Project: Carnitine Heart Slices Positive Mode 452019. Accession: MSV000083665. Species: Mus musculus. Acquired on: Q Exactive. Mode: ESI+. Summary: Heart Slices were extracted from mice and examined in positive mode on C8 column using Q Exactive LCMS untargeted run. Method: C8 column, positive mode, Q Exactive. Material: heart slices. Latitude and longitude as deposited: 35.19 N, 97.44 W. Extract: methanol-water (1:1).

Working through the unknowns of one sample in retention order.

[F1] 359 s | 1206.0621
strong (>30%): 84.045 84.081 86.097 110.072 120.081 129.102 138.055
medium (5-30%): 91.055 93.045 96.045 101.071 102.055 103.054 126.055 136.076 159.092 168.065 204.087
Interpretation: Fragments with one fitting formula: 159.092 C10H11N2+, 120.081 C8H10N+, 110.072 C5H8N3+, 103.054 C8H7+, 102.055 C4H8NO2+, 101.071 C4H9N2O+, 96.045 C5H6NO+, 93.045 C5H5N2+, 91.055 C7H7+, 86.097 C5H12N+, 84.081 C5H10N+, 84.045 C4H6NO+.

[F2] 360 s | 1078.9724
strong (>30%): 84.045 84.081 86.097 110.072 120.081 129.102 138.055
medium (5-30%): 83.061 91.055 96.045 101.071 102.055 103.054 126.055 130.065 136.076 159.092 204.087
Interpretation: Fragments with one fitting formula: 159.092 C10H11N2+, 130.065 C9H8N+, 120.081 C8H10N+, 110.072 C5H8N3+, 103.054 C8H7+, 102.055 C4H8NO2+, 101.071 C4H9N2O+, 96.045 C5H6NO+, 91.055 C7H7+, 86.097 C5H12N+, 84.081 C5H10N+, 84.045 C4H6NO+, 83.061 C4H7N2+.

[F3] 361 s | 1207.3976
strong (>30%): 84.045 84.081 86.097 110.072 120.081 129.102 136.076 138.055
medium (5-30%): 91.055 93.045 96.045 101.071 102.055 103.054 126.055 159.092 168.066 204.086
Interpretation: Fragments with one fitting formula: 159.092 C10H11N2+, 120.081 C8H10N+, 110.072 C5H8N3+, 103.054 C8H7+, 102.055 C4H8NO2+, 101.071 C4H9N2O+, 96.045 C5H6NO+, 93.045 C5H5N2+, 91.055 C7H7+, 86.097 C5H12N+, 84.081 C5H10N+, 84.045 C4H6NO+.

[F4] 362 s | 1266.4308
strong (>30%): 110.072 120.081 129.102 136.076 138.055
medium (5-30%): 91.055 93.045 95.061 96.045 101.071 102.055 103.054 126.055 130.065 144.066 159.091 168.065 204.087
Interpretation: Fragments with one fitting formula: 159.091 C10H11N2+, 144.066 C6H10NO3+, 130.065 C9H8N+, 126.055 C6H8NO2+, 120.081 C8H10N+, 110.072 C5H8N3+, 103.054 C8H7+, 102.055 C4H8NO2+, 101.071 C4H9N2O+, 96.045 C5H6NO+, 95.061 C5H7N2+, 93.045 C5H5N2+, 91.055 C7H7+.

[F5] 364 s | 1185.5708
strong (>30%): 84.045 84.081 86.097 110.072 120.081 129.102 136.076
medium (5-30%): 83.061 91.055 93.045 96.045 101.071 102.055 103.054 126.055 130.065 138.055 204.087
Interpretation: Fragments with one fitting formula: 130.065 C9H8N+, 120.081 C8H10N+, 110.072 C5H8N3+, 103.054 C8H7+, 102.055 C4H8NO2+, 101.071 C4H9N2O+, 96.045 C5H6NO+, 93.045 C5H5N2+, 91.055 C7H7+, 86.097 C5H12N+, 84.081 C5H10N+, 84.045 C4H6NO+, 83.061 C4H7N2+.

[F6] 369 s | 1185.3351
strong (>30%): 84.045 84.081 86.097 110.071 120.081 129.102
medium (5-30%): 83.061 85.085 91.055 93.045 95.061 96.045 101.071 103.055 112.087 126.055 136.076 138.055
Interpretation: Fragments with one fitting formula: 126.055 C6H8NO2+, 120.081 C8H10N+, 112.087 C5H10N3+, 110.071 C5H8N3+, 103.055 C8H7+, 101.071 C4H9N2O+, 96.045 C5H6NO+, 95.061 C5H7N2+, 93.045 C5H5N2+, 91.055 C7H7+, 86.097 C5H12N+, 84.081 C5H10N+, 84.045 C4H6NO+, 83.061 C4H7N2+.

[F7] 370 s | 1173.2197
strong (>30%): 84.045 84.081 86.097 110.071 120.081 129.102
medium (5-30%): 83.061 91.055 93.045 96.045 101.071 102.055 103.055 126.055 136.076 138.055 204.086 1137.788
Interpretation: Fragments with one fitting formula: 126.055 C6H8NO2+, 120.081 C8H10N+, 110.071 C5H8N3+, 103.055 C8H7+, 102.055 C4H8NO2+, 101.071 C4H9N2O+, 96.045 C5H6NO+, 93.045 C5H5N2+, 91.055 C7H7+, 86.097 C5H12N+, 84.081 C5H10N+, 84.045 C4H6NO+, 83.061 C4H7N2+.

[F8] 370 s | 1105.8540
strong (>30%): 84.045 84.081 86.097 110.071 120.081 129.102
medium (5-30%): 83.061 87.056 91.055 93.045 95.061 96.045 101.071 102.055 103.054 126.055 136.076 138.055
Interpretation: Fragments with one fitting formula: 120.081 C8H10N+, 110.071 C5H8N3+, 103.054 C8H7+, 102.055 C4H8NO2+, 101.071 C4H9N2O+, 96.045 C5H6NO+, 95.061 C5H7N2+, 93.045 C5H5N2+, 91.055 C7H7+, 87.056 C3H7N2O+, 86.097 C5H12N+, 84.081 C5H10N+, 84.045 C4H6NO+, 83.061 C4H7N2+.

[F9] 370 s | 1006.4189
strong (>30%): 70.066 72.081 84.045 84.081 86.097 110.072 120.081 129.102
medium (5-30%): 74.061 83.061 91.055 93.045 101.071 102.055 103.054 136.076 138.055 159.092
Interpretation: Fragments with one fitting formula: 159.092 C10H11N2+, 120.081 C8H10N+, 110.072 C5H8N3+, 103.054 C8H7+, 102.055 C4H8NO2+, 101.071 C4H9N2O+, 93.045 C5H5N2+, 91.055 C7H7+, 86.097 C5H12N+, 84.081 C5H10N+, 84.045 C4H6NO+, 83.061 C4H7N2+, 74.061 C3H8NO+, 72.081 C4H10N+, 70.066 C4H8N+.

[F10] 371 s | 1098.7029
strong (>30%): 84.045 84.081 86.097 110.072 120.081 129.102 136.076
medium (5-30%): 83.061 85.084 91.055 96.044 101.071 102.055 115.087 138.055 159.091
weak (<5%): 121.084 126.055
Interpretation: Fragments with one fitting formula: 120.081 C8H10N+, 115.087 C5H11N2O+, 110.072 C5H8N3+, 102.055 C4H8NO2+, 101.071 C4H9N2O+, 96.044 C5H6NO+, 91.055 C7H7+, 86.097 C5H12N+, 84.081 C5H10N+, 84.045 C4H6NO+, 83.061 C4H7N2+.

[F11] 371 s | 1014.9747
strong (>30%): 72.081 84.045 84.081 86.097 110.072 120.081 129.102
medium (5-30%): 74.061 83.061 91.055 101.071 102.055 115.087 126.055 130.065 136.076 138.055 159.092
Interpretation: Fragments with one fitting formula: 159.092 C10H11N2+, 138.055 C7H8NO2+, 130.065 C9H8N+, 120.081 C8H10N+, 115.087 C5H11N2O+, 110.072 C5H8N3+, 102.055 C4H8NO2+, 101.071 C4H9N2O+, 91.055 C7H7+, 86.097 C5H12N+, 84.081 C5H10N+, 84.045 C4H6NO+, 83.061 C4H7N2+, 74.061 C3H8NO+, 72.081 C4H10N+.

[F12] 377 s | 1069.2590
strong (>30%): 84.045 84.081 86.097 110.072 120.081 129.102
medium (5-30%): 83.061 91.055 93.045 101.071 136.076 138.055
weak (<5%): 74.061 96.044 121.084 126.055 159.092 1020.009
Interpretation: Fragments with one fitting formula: 138.055 C7H8NO2+, 120.081 C8H10N+, 110.072 C5H8N3+, 101.071 C4H9N2O+, 93.045 C5H5N2+, 91.055 C7H7+, 86.097 C5H12N+, 84.081 C5H10N+, 84.045 C4H6NO+, 83.061 C4H7N2+.
